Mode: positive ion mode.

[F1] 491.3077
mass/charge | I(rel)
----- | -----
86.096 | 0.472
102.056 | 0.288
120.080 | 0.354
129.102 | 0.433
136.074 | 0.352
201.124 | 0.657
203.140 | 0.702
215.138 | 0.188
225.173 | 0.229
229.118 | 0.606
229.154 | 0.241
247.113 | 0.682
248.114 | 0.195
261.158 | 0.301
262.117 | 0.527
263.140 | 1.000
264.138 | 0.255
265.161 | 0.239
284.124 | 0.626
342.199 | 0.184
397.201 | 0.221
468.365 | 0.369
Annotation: By mass alone: 129.102 C6H13N2O+, 120.080 C8H10N+, 86.096 C5H12N+. Commonly read as 120.080 (phenylalanine immonium), 86.096 (leucine or isoleucine immonium), though other structures fit. Formula: undetermined. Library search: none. RT 230 s.

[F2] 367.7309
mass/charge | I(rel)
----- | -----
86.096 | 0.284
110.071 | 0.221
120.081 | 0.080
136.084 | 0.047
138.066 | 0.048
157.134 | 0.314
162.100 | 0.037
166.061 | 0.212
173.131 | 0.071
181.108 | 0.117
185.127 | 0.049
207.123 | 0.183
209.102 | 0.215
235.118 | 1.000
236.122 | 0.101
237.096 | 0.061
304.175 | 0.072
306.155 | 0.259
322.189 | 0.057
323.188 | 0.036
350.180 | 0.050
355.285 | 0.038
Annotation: By mass alone: 157.134 C8H17N2O+, 120.081 C8H10N+, 110.071 C5H8N3+, 86.096 C5H12N+. Commonly read as 110.071 (histidine immonium), 86.096 (leucine or isoleucine immonium), though other structures fit. Formula: undetermined. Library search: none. RT 225 s.

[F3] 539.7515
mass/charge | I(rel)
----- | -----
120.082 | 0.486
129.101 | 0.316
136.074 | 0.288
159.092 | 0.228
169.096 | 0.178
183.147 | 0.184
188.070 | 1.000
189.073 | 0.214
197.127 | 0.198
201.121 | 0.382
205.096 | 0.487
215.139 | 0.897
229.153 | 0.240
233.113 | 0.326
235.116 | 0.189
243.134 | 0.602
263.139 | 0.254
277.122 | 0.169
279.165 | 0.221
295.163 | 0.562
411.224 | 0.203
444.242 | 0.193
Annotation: By mass alone: 159.092 C10H11N2+. Commonly read as 159.092 (tryptophan immonium), though other structures fit. Formula: undetermined. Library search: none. RT 226 s.

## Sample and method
Sample origin: Homo sapiens
MS platform: maXis
Sample metadata: clinical group: cystic fibrosis; material: sputum; method: Bruker maXis Impact II, C18 reversed-phase LC-MS/MS; extract: ethyl acetate and methanol
Title: Longitudinal CF Sputum Samples
